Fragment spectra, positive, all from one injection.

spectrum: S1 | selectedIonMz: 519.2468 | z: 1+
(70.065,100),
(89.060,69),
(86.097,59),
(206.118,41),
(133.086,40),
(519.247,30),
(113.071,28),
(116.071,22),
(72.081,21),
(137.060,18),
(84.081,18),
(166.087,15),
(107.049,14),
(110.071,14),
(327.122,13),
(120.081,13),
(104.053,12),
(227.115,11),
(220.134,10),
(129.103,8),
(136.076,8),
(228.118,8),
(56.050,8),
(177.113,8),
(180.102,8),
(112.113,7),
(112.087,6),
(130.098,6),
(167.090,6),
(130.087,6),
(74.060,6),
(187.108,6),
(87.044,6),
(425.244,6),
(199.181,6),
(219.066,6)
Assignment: Small ions: 137.060 C8H9O2+, 136.076 C8H10NO+, 133.086 C6H13O3+, 130.098 C5H12N3O+, 130.087 C6H12NO2+, 129.103 C6H13N2O+, 120.081 C8H10N+, 116.071 C5H10NO2+, 113.071 C5H9N2O+, 112.113 C7H14N+, 112.087 C5H10N3+, 110.071 C5H8N3+, 107.049 C7H7O+, 89.060 C4H9O2+, 87.044 C4H7O2+, 86.097 C5H12N+, 84.081 C5H10N+, 74.060 C3H8NO+, 72.081 C4H10N+, 70.065 C4H8N+, 56.050 C3H6N+. Retention 161 s.

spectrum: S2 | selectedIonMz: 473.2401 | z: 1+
(473.240,100) = C24H33N4O6+ precursor,
(114.103,44) = C5H12N3+,
(72.081,33) = C4H10N+,
(115.087,31) = C5H11N2O+,
(255.102,21) = C16H15O3+,
(297.112,17) = C18H17O4+,
(368.186,15) = C22H26NO4+,
(396.181,14) = C23H26NO5+,
(438.203,12) = C24H28N3O5+,
(219.065,11) = C12H11O4+,
(410.208,11) = C23H28N3O4+,
(395.197,8) = C23H27N2O4+,
(367.202,8) = C22H27N2O3+,
(70.066,5) = C4H8N+,
(97.076,5) = C5H9N2+,
(290.139,5) = C16H20NO4+,
(256.105,4),
(107.049,4) = C7H7O+,
(369.190,4),
(205.086,4) = C12H13O3+,
(397.184,4),
(289.155,4) = C16H21N2O3+,
(439.207,4),
(98.060,4) = C5H8NO+,
(298.116,4),
(411.211,3),
(332.161,3) = C17H22N3O4+,
(122.060,3) = C7H8NO+,
(86.097,3) = C5H12N+,
(223.076,3) = C15H11O2+,
(296.129,2) = C18H18NO3+,
(368.206,2),
(116.090,2),
(385.213,2) = C22H29N2O4+,
(413.208,2) = C23H29N2O5+,
(220.069,2)
Assignment: Ion C24H33N4O6+, likely [M+H]+ of C24H32N4O6; structure open. This scan alone may not settle the call. Retention 163 s.

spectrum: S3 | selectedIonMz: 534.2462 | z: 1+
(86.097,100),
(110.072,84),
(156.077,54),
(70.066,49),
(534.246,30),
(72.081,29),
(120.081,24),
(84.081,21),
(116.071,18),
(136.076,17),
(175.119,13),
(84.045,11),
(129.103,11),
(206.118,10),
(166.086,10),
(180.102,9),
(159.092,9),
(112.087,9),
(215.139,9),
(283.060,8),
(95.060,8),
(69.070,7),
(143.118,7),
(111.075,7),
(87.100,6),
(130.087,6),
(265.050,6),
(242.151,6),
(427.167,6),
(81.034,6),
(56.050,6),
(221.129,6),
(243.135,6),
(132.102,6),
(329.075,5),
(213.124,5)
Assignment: Small ions: 159.092 C10H11N2+, 156.077 C6H10N3O2+, 143.118 C7H15N2O+, 136.076 C8H10NO+, 132.102 C6H14NO2+, 130.087 C6H12NO2+, 129.103 C6H13N2O+, 120.081 C8H10N+, 116.071 C5H10NO2+, 112.087 C5H10N3+, 110.072 C5H8N3+, 95.060 C5H7N2+, 86.097 C5H12N+, 84.081 C5H10N+, 84.045 C4H6NO+, 81.034 C5H5O+, 72.081 C4H10N+, 70.066 C4H8N+, 69.070 C5H9+, 56.050 C3H6N+. Retention 163 s.

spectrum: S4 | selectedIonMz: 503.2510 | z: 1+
(503.251,100) = C25H35N4O7+ precursor,
(114.103,54) = C5H12N3+,
(72.081,43) = C4H10N+,
(137.060,34) = C8H9O2+,
(115.087,31) = C5H11N2O+,
(236.128,26) = C13H18NO3+,
(327.123,20) = C19H19O5+,
(285.112,14) = C17H17O4+,
(290.139,13) = C16H20NO4+,
(398.196,12),
(219.065,12) = C12H11O4+,
(468.214,12) = C25H30N3O6+,
(426.190,9) = C22H26N4O5+•,
(70.065,9) = C4H8N+,
(440.218,8) = C24H30N3O5+,
(205.087,8) = C12H13O3+,
(152.071,8) = C8H10NO2+,
(86.097,7) = C5H12N+,
(425.207,7) = C24H29N2O5+,
(237.132,7),
(397.213,6) = C23H29N2O4+,
(332.161,6) = C17H22N3O4+,
(97.076,6) = C5H9N2+,
(328.126,5),
(289.155,5) = C16H21N2O3+,
(55.916,5),
(179.071,4) = C10H11O3+,
(98.060,4) = C5H8NO+,
(253.086,4) = C16H13O3+,
(399.200,3),
(309.113,3) = C19H17O4+,
(138.063,3),
(203.071,3) = C12H11O3+,
(286.115,3),
(469.220,3),
(151.076,2) = C9H11O2+
Assignment: Ion C25H35N4O7+, likely [M+H]+ of C25H34N4O7; structure open. This scan alone may not settle the call. Retention 164 s.

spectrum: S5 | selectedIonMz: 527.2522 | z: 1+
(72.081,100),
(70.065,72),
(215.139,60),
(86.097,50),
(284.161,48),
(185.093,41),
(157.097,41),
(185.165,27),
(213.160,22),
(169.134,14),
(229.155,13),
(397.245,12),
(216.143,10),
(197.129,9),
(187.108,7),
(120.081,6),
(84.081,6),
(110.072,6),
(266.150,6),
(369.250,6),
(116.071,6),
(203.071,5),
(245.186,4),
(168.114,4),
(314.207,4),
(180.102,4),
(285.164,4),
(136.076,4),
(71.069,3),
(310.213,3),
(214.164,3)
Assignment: Small ions: 169.134 C9H17N2O+, 157.097 C7H13N2O2+, 120.081 C8H10N+, 116.071 C5H10NO2+, 110.072 C5H8N3+, 86.097 C5H12N+, 84.081 C5H10N+, 72.081 C4H10N+, 70.065 C4H8N+. Retention 168 s.

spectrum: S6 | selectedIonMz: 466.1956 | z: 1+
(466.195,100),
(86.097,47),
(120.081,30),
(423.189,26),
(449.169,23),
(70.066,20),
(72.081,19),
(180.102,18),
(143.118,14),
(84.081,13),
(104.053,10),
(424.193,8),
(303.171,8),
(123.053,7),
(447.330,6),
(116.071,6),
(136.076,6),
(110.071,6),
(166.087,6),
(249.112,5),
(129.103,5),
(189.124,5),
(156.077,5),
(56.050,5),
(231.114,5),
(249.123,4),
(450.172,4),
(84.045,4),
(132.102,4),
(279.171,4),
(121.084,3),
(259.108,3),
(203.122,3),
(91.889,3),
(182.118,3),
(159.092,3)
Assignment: Precursor loses NH3 to 449.169, HNCO to 423.189. Formula candidates: C23H29N3NaO6+ (88% of fragment height). Top candidate: [M+Na]+ of C23H29N3O6. Under C23H29N3NaO6+: peaks explained: 449.169 C23H26N2NaO6+, 423.189 C22H28N2NaO5+, 303.171 C17H23N2O3+, 279.171 C15H23N2O3+, 259.108 C14H15N2O3+, 249.123 C13H17N2O3+, 249.112 C14H17O4+, 231.114 C13H15N2O2+, 189.124 C8H17N2O3+, 182.118 C10H16NO2+, 180.102 C10H14NO2+, 166.087 C9H12NO2+, 159.092 C10H11N2+, 156.077 C6H10N3O2+, 143.118 C7H15N2O+, 136.076 C8H10NO+, 132.102 C6H14NO2+, 129.103 C6H13N2O+, 123.053 C4H8N2NaO+, 120.081 C8H10N+, 116.071 C5H10NO2+, 110.071 C5H8N3+, 86.097 C5H12N+, 84.081 C5H10N+, 84.045 C4H6NO+, 72.081 C4H10N+, 70.066 C4H8N+, 56.050 C3H6N+. Retention 169 s.

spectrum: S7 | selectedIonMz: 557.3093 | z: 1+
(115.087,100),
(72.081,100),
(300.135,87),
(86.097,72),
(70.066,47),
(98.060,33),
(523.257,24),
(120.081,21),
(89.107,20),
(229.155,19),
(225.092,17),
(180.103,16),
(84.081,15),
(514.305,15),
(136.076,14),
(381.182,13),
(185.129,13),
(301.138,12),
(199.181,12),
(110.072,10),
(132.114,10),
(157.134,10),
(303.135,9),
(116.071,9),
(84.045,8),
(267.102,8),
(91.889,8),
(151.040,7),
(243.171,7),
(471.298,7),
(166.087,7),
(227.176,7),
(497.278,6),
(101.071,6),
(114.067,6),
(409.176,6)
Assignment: Precursor loses HNCO to 514.305. Small ions: 157.134 C8H17N2O+, 136.076 C8H10NO+, 132.114 C5H14N3O+, 120.081 C8H10N+, 116.071 C5H10NO2+, 115.087 C5H11N2O+, 114.067 C4H8N3O+, 110.072 C5H8N3+, 101.071 C4H9N2O+, 98.060 C5H8NO+, 89.107 C4H13N2+, 86.097 C5H12N+, 84.081 C5H10N+, 84.045 C4H6NO+, 72.081 C4H10N+, 70.066 C4H8N+. Formula candidates: C28H41N6O6+ (95% of fragment height). Retention 171 s.

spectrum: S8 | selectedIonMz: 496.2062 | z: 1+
(496.206,100) = C24H31N3NaO7+ precursor,
(215.139,31) = C10H19N2O3+,
(86.097,27) = C5H12N+,
(453.200,26) = C23H30N2NaO6+,
(479.179,24) = C24H28N2NaO7+,
(70.065,23) = C4H8N+,
(89.060,14),
(123.053,14) = C4H8N2NaO+,
(133.086,9),
(120.081,8) = C8H10N+,
(480.183,8),
(180.102,8) = C10H14NO2+,
(454.204,7),
(330.142,6) = C15H21N3NaO4+,
(84.081,5) = C5H10N+,
(72.081,4) = C4H10N+,
(122.058,4) = C5H9NNaO+,
(195.098,4) = C6H15N2O5+,
(452.215,4) = C23H31N3NaO5+,
(436.185,4) = C22H27N3NaO5+,
(303.170,3) = C17H23N2O3+,
(116.071,3) = C5H10NO2+,
(136.076,3) = C8H10NO+,
(87.044,3) = C4H7O2+,
(166.087,3) = C9H12NO2+,
(187.074,3) = C10H12NaO2+,
(111.044,3) = C6H7O2+,
(110.045,2) = C2H8NO4+,
(109.037,2) = C3H6N2NaO+,
(129.103,2) = C6H13N2O+,
(95.086,2) = C7H11+,
(437.193,2),
(73.029,2) = C3H5O2+,
(171.113,2) = C8H15N2O2+,
(110.071,2) = C5H8N3+,
(83.049,2) = C5H7O+
Assignment: Ion formula probably C24H31N3NaO7+. This ion alone may not settle the call. Retention 175 s.

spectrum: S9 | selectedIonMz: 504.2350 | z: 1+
(137.060,100) = C8H9O2+,
(115.087,69) = C5H11N2O+,
(72.081,61) = C4H10N+,
(219.065,51) = C12H11O4+,
(327.123,46) = C19H19O5+,
(469.197,39) = C25H29N2O7+,
(98.060,31) = C5H8NO+,
(443.218,29) = C24H31N2O6+,
(333.145,28) = C17H21N2O5+,
(86.097,27) = C5H12N+,
(355.118,25) = C20H19O6+,
(70.065,24) = C4H8N+,
(285.112,22) = C17H17O4+,
(180.102,15) = C10H14NO2+,
(229.155,13) = C11H21N2O3+,
(470.200,12),
(441.203,11) = C24H29N2O6+,
(120.081,11) = C8H10N+,
(203.071,10) = C12H11O3+,
(328.126,10),
(177.055,9) = C10H9O3+,
(138.063,9),
(191.071,9) = C11H11O3+,
(337.108,8),
(444.219,7),
(309.112,7) = C19H17O4+,
(426.190,6) = C24H28NO6+,
(286.116,6),
(84.081,6) = C5H10N+,
(220.069,6),
(151.076,6) = C9H11O2+,
(116.090,5),
(116.071,5) = C5H10NO2+,
(334.148,5),
(336.124,5),
(159.092,4) = C10H11N2+
Assignment: Ion formula probably C25H34N3O8+. Retention 176 s.

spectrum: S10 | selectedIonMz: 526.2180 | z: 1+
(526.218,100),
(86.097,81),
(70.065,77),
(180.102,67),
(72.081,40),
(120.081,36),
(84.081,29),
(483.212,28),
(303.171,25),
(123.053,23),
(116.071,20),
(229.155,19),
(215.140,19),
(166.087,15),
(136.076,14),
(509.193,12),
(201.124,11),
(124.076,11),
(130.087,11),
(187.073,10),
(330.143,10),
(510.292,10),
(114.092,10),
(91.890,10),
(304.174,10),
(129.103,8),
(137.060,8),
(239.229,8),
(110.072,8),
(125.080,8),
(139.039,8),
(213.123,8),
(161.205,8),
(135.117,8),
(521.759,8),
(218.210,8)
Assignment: Precursor loses NH3 to 509.193, HNCO to 483.212. Small ions: 139.039 C7H7O3+, 137.060 C8H9O2+, 136.076 C8H10NO+, 135.117 C10H15+, 130.087 C6H12NO2+, 129.103 C6H13N2O+, 124.076 C7H10NO+, 120.081 C8H10N+, 116.071 C5H10NO2+, 114.092 C6H12NO+, 110.072 C5H8N3+, 86.097 C5H12N+, 84.081 C5H10N+, 72.081 C4H10N+, 70.065 C4H8N+. Formula candidates: C27H32N3O8+ (91% of fragment height); C26H29N7NaO4+ (100% of fragment height). Retention 176 s.

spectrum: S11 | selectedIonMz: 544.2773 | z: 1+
(329.175,100),
(283.170,71) = C19H23O2+,
(301.180,48) = C19H25O3+,
(347.186,41) = C20H27O5+,
(255.175,40) = C18H23O+,
(311.164,31),
(103.039,30) = C4H7O3+,
(86.097,29),
(127.039,23) = C6H7O3+,
(330.179,20),
(265.159,19) = C19H21O+,
(109.101,19) = C8H13+,
(237.164,19) = C18H21+,
(239.180,17) = C18H23+,
(70.065,17),
(153.091,16) = C9H13O2+,
(85.029,16) = C4H5O2+,
(163.060,16) = C6H11O5+,
(180.102,15) = C10H14NO2+,
(491.227,15) = C26H35O9+,
(509.239,14) = C26H37O10+,
(131.086,13) = C10H11+,
(149.096,13) = C10H13O+,
(93.070,13) = C7H9+,
(284.173,12),
(119.086,12) = C9H11+,
(147.117,12) = C11H15+,
(121.065,11) = C8H9O+,
(145.102,11) = C11H13+,
(107.086,10) = C8H11+,
(72.081,10),
(81.070,10) = C6H9+,
(135.081,10) = C9H11O+,
(473.217,10) = C26H33O8+,
(145.050,9) = C6H9O4+,
(84.081,9)
Assignment: Ion formula C26H42NO11+; adduct and structure open. Retention 179 s.

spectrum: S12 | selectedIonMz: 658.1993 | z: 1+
(181.050,100) = C9H9O4+,
(209.081,29) = C11H13O4+,
(167.071,22) = C9H11O3+,
(182.053,9),
(210.085,3)
Assignment: Ion formula probably C28H36NO17+. Retention 184 s.

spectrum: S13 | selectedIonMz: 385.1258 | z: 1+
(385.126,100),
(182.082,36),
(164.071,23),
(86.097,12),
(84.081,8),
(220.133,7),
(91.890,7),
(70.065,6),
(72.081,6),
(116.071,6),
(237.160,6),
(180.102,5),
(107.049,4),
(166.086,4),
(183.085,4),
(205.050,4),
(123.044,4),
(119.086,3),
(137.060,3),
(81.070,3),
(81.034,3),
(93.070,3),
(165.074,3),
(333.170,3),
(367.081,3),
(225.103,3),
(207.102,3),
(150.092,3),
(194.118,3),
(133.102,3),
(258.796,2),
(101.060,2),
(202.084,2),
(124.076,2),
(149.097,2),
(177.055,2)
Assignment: Small ions: 150.092 C9H12NO+, 149.097 C10H13O+, 133.102 C10H13+, 124.076 C7H10NO+, 123.044 C7H7O2+, 119.086 C9H11+, 116.071 C5H10NO2+, 107.049 C7H7O+, 101.060 C5H9O2+, 93.070 C7H9+, 86.097 C5H12N+, 84.081 C5H10N+, 81.070 C6H9+, 81.034 C5H5O+, 72.081 C4H10N+, 70.065 C4H8N+. Formula candidates: C16H21N2O9+ (91% of fragment height). Retention 186 s.

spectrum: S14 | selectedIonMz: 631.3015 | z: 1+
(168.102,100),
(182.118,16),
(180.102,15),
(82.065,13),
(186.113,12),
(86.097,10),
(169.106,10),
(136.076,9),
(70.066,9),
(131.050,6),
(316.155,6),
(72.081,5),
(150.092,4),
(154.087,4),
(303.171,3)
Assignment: Small ions: 136.076 C8H10NO+, 86.097 C5H12N+, 82.065 C5H8N+, 70.066 C4H8N+. Formula candidates: C36H43N2O8+ (95% of fragment height). Retention 193 s.

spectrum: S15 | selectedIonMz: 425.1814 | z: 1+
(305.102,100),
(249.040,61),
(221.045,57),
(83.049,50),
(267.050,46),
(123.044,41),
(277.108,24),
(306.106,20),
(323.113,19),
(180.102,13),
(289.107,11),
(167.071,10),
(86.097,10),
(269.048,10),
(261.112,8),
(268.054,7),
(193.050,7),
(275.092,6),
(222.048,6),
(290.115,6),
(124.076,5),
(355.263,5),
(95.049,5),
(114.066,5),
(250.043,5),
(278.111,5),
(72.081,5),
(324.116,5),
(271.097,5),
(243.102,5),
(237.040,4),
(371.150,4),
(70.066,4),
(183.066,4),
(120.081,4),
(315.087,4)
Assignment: Small ions: 124.076 C7H10NO+, 123.044 C7H7O2+, 114.066 C4H8N3O+, 95.049 C6H7O+, 86.097 C5H12N+, 83.049 C5H7O+. Retention 198 s.

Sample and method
Species: Homo sapiens
MS platform: Q Exactive
Preparation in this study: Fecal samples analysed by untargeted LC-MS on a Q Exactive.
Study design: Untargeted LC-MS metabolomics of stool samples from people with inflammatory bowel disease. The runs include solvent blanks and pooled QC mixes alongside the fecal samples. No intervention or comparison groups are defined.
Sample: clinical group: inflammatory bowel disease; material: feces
Data set: IBD Stool Samples Metabolomics
